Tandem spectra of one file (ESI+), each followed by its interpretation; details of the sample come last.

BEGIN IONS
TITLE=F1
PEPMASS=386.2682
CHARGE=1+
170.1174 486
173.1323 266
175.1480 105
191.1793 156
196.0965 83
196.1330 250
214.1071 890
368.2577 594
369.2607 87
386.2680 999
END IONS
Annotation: Likely formula C24H35NO3 ([M+H]+, ion C24H36NO3+). RT 8.9 min.
Fragment ions: 170.1174 C9H16NO2+; 173.1323 C13H17+; 175.1480 C13H19+; 191.1793 C14H23+; 196.0965 C10H14NO3+; 196.1330 C11H18NO2+; 368.2577 C24H34NO2+ (H2O lost); 386.2680 C24H36NO3+ precursor

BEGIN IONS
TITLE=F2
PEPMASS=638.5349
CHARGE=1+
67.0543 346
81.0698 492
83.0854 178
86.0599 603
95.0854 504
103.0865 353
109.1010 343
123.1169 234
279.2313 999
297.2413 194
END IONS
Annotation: Best ion formula, uncertain: C38H72NO6+. This scan alone may not settle the call. RT 8.9 min.
Fragment ions: 67.0543 C5H7+; 81.0698 C6H9+; 83.0854 C6H11+; 86.0599 C4H8NO+; 95.0854 C7H11+; 109.1010 C8H13+; 123.1169 C9H15+; 279.2313 C18H31O2+; 297.2413 C18H33O3+
Chance of each structure: CCCCCCCCCCCCCCCCCC(=O)OCC1(CC)COC2(CC(C)(CC)N(OC(C)=O)C(C)(CC)C2C)OC1 as [M+H]+, p=0.24; CCCCCCCCCCCCC(O)C1CCC(C2CC(CCCCCCCCCCCCC3=CC(C)OC3=O)OCO2)O1 as [M+NH4]+, p=0.03; other, p=0.73

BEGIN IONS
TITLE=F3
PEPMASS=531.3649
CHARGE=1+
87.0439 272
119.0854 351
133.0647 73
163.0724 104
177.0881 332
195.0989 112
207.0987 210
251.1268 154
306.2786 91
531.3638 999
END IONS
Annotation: Best ion formula, uncertain: C30H52NaO6+. RT 8.9 min.
Fragment ions: 87.0439 C4H7O2+; 119.0854 C9H11+; 133.0647 C9H9O+; 163.0724 C8H12NaO2+; 177.0881 C9H14NaO2+; 195.0989 C9H16NaO3+; 207.0987 C10H16NaO3+; 251.1268 C14H19O4+; 531.3638 C30H52NaO6+ precursor

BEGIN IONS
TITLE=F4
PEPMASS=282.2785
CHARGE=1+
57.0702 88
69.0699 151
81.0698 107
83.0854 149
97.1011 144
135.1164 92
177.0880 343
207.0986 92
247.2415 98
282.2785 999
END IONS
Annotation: The ion is C18H36NO+. Likely class: Fatty Acyls. RT 8.9 min.
Fragment ions: 57.0702 C4H9+; 69.0699 C5H9+; 81.0698 C6H9+; 83.0854 C6H11+; 97.1011 C7H13+; 135.1164 C10H15+; 247.2415 C18H31+ (H2O + NH3 lost); 282.2785 C18H36NO+ precursor

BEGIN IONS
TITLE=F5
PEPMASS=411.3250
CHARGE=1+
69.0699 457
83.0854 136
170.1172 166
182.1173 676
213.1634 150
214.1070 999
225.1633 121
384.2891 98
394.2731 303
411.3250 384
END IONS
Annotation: The ion is C28H43O2+. This scan alone may not settle the call. Some main peaks are unassigned, so the spectrum may be mixed. RT 8.9 min.

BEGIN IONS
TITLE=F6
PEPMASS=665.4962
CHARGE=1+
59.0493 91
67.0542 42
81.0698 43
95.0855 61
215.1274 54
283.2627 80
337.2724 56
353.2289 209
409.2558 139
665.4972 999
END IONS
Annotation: Best ion formula, uncertain: C37H70NaO8+. RT 8.9 min.
Fragment ions: 59.0493 C3H7O+; 67.0542 C5H7+; 81.0698 C6H9+; 95.0855 C7H11+; 215.1274 C11H19O4+; 283.2627 C18H35O2+; 337.2724 C21H37O3+; 353.2289 C18H34NaO5+; 409.2558 C21H38NaO6+; 665.4972 C37H70NaO8+ precursor

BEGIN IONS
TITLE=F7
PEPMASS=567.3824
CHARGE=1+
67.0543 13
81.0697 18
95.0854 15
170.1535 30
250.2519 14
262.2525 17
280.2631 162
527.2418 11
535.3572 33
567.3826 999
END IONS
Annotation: Losses from the precursor: CH4O to 535.3572. Fragments with one fitting formula: 170.1535 C10H20NO+, 95.0854 C7H11+, 81.0697 C6H9+, 67.0543 C5H7+. RT 8.9 min.

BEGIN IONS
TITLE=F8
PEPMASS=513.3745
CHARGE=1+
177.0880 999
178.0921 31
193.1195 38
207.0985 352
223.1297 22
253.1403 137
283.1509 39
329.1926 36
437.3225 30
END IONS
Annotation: Candidate ion formulas, none certain: C27H54NaO7+, score 0.24. RT 8.9 min.

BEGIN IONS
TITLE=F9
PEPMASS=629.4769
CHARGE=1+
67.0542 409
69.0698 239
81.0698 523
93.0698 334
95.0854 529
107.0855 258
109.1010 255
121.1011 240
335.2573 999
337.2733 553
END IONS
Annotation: Best ion formula, uncertain: C39H65O6+. RT 8.9 min.
Fragment ions: 67.0542 C5H7+; 69.0698 C5H9+; 81.0698 C6H9+; 93.0698 C7H9+; 95.0854 C7H11+; 107.0855 C8H11+; 109.1010 C8H13+; 121.1011 C9H13+; 335.2573 C21H35O3+; 337.2733 C21H37O3+

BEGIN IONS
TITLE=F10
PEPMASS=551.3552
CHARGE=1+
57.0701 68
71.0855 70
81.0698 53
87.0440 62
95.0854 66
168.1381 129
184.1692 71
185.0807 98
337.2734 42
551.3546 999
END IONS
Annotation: Likely formula C29H52O8 ([M+Na]+, ion C29H52NaO8+). This scan alone may not settle the call. RT 9.0 min.
Fragment ions: 57.0701 C4H9+; 71.0855 C5H11+; 81.0698 C6H9+; 87.0440 C4H7O2+; 95.0854 C7H11+; 185.0807 C9H13O4+; 337.2734 C21H37O3+; 551.3546 C29H52NaO8+ precursor
Chance of each structure for C29H52O8 [M+Na]+: CCCCCCC(C)(C)c1ccc(OCCOCCOCCOCCOCCOCCOCCO)cc1, p=0.13; other, p=0.87

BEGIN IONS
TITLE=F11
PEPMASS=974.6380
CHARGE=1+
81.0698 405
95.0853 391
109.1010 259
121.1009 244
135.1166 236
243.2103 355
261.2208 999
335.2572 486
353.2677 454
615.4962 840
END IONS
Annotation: Fragments with one fitting formula: 135.1166 C10H15+, 121.1009 C9H13+, 109.1010 C8H13+, 95.0853 C7H11+, 81.0698 C6H9+. RT 9.0 min.

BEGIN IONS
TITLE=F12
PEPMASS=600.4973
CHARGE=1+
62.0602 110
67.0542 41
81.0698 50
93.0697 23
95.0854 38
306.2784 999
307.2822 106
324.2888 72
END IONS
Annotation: The ion is C38H66NO4+. This scan alone may not settle the call. RT 9.0 min.
Fragment ions: 62.0602 C2H8NO+; 67.0542 C5H7+; 81.0698 C6H9+; 306.2784 C20H36NO+; 324.2888 C20H38NO2+

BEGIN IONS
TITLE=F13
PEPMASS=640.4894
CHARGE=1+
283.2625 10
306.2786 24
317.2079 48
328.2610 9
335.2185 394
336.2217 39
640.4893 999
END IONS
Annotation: Best ion formula, uncertain: C38H67NNaO5+. RT 9.0 min.
Fragment ions: 306.2786 C20H36NO+; 317.2079 C18H30NaO3+; 335.2185 C18H32NaO4+; 640.4893 C38H67NNaO5+ precursor

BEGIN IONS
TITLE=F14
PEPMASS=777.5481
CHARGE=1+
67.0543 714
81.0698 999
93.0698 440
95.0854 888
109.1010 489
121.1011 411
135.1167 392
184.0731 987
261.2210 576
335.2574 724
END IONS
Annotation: Fragments with one fitting formula: 135.1167 C10H15+, 121.1011 C9H13+, 109.1010 C8H13+, 95.0854 C7H11+, 93.0698 C7H9+, 81.0698 C6H9+, 67.0543 C5H7+. RT 9.0 min.

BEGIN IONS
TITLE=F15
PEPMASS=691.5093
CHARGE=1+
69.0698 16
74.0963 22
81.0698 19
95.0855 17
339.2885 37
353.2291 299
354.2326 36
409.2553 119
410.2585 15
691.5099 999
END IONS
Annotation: Fragments with one fitting formula: 95.0855 C7H11+, 81.0698 C6H9+, 74.0963 C4H12N+, 69.0698 C5H9+. Candidate ion formulas, none certain: C39H72NaO8+, score 0.14. RT 9.0 min.

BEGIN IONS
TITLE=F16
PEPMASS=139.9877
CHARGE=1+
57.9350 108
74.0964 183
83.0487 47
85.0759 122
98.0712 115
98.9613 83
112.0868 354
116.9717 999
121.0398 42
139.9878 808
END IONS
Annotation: Unknown. RT 9.0 min.

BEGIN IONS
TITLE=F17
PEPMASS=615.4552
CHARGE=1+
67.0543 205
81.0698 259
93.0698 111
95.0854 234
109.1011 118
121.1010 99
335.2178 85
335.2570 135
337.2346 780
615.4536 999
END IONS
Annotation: Fragments with one fitting formula: 121.1010 C9H13+, 109.1011 C8H13+, 95.0854 C7H11+, 93.0698 C7H9+, 81.0698 C6H9+, 67.0543 C5H7+. RT 9.0 min.

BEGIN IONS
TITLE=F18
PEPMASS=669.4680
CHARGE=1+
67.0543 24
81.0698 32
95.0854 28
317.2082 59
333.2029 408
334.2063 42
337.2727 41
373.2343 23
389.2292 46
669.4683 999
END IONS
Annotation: Best ion formula, uncertain: C39H66NaO7+. RT 9.0 min.
Fragment ions: 67.0543 C5H7+; 81.0698 C6H9+; 95.0854 C7H11+; 317.2082 C18H30NaO3+; 333.2029 C18H30NaO4+; 337.2727 C21H37O3+; 373.2343 C21H34NaO4+; 389.2292 C21H34NaO5+; 669.4683 C39H66NaO7+ precursor

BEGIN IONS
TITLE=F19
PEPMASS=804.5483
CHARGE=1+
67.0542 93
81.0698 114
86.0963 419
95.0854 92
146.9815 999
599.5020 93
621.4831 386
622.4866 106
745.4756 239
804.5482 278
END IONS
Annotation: Tentatively the lipid PC 36:4 (C44H80NO8P, [M+Na]+). RT 9.0 min.
Fragment ions: 67.0542 C5H7+; 81.0698 C6H9+; 86.0963 C5H12N+; 95.0854 C7H11+; 146.9815 C2H5NaO4P+; 745.4756 C41H71NaO8P+ (C3H9N lost); 804.5482 C44H80NNaO8P+ precursor

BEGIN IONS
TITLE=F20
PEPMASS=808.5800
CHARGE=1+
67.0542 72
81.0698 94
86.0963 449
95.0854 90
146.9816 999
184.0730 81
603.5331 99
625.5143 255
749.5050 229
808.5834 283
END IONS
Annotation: Best ion formula, uncertain: C44H84NNaO8P+. Likely class: Glycerophospholipids. RT 9.0 min.
Fragment ions: 67.0542 C5H7+; 81.0698 C6H9+; 86.0963 C5H12N+; 95.0854 C7H11+; 146.9816 C2H5NaO4P+; 808.5834 C44H84NNaO8P+ precursor

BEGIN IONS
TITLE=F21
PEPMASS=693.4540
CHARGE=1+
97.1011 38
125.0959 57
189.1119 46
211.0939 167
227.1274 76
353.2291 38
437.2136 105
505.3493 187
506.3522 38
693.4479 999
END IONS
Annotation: Fragments with one fitting formula: 125.0959 C8H13O+, 97.1011 C7H13+. RT 9.0 min.

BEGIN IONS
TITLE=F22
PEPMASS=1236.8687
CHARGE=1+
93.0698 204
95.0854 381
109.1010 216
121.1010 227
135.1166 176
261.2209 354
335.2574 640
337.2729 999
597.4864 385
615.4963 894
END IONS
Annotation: Fragments with one fitting formula: 135.1166 C10H15+, 121.1010 C9H13+, 109.1010 C8H13+, 95.0854 C7H11+, 93.0698 C7H9+. RT 9.0 min.

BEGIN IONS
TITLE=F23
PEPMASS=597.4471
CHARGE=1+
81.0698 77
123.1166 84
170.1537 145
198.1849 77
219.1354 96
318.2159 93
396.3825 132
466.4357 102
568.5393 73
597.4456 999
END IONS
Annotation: Likely formula C36H62O5 ([M+Na]+, ion C36H62NaO5+). RT 9.1 min.
Fragment ions: 81.0698 C6H9+; 123.1166 C9H15+; 219.1354 C12H20NaO2+; 597.4456 C36H62NaO5+ precursor
Chance of each structure for C36H62O5 [M+Na]+: CCCCCC=CCC=CCCCCCCCC(=O)OOOC(=O)CCCCCCCC=CCC=CCCCCC, p=0.11; other, p=0.89

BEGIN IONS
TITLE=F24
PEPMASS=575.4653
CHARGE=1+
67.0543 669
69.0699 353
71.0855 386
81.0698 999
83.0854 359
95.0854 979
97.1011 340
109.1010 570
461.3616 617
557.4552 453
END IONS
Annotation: Best ion formula, uncertain: C36H63O5+. Likely class: Glycerolipids. RT 9.1 min.
Fragment ions: 67.0543 C5H7+; 69.0699 C5H9+; 71.0855 C5H11+; 81.0698 C6H9+; 83.0854 C6H11+; 95.0854 C7H11+; 97.1011 C7H13+; 109.1010 C8H13+; 461.3616 C29H49O4+; 557.4552 C36H61O4+ (H2O lost)

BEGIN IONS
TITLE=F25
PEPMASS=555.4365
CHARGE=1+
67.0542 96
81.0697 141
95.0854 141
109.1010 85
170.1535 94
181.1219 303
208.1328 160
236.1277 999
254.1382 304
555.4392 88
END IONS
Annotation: Best ion formula, uncertain: C34H60NaO4+. Another ion of the same compound would help confirm this. Some main peaks are unassigned, so the spectrum may be mixed. RT 9.1 min.

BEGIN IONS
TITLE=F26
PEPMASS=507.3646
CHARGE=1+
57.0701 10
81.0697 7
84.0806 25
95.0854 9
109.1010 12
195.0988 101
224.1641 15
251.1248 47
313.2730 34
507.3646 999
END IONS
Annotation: Fragments with one fitting formula: 109.1010 C8H13+, 95.0854 C7H11+, 84.0806 C5H10N+, 81.0697 C6H9+, 57.0701 C4H9+. Often a marker: 84.0806 (lysine or pipecolate immonium); isomers are possible. RT 9.1 min.

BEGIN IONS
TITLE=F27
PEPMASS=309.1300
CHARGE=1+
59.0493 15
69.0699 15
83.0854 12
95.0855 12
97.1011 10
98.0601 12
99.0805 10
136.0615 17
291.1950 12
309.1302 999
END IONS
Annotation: Best ion formula, uncertain: C14H22NaO6+. RT 9.1 min.
Fragment ions: 59.0493 C3H7O+; 69.0699 C5H9+; 83.0854 C6H11+; 95.0855 C7H11+; 97.1011 C7H13+; 99.0805 C6H11O+; 309.1302 C14H22NaO6+ precursor

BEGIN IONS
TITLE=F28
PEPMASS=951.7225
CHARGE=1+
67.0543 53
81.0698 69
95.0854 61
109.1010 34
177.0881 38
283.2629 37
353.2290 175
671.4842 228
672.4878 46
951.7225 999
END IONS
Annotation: Best ion formula, uncertain: C57H100NaO9+. RT 9.1 min.
Fragment ions: 67.0543 C5H7+; 81.0698 C6H9+; 95.0854 C7H11+; 109.1010 C8H13+; 177.0881 C9H14NaO2+; 283.2629 C18H35O2+; 353.2290 C18H34NaO5+; 671.4842 C39H68NaO7+; 951.7225 C57H100NaO9+ precursor

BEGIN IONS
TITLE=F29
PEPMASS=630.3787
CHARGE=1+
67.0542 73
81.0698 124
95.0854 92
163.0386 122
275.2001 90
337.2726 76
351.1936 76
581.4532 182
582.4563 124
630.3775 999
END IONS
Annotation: Fragments with one fitting formula: 95.0854 C7H11+, 81.0698 C6H9+, 67.0542 C5H7+. RT 9.1 min.

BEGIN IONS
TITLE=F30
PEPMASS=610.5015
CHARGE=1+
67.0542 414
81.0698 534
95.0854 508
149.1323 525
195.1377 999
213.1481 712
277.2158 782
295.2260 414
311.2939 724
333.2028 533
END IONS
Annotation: Likely formula C36H64O6 ([M+NH4]+, ion C36H68NO6+). RT 9.1 min.
Fragment ions: 67.0542 C5H7+; 81.0698 C6H9+; 95.0854 C7H11+; 149.1323 C11H17+; 195.1377 C12H19O2+; 213.1481 C12H21O3+; 277.2158 C18H29O2+; 295.2260 C18H31O3+; 311.2939 C20H39O2+

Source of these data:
Organism or sample type: Alternaria
Instrument: Q Exactive
Material: fungal culture extract
Time: 3 weeks
Extract: ethyl acetate
Method: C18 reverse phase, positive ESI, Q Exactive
Title: Chemical and Genetic Fungal Diversity
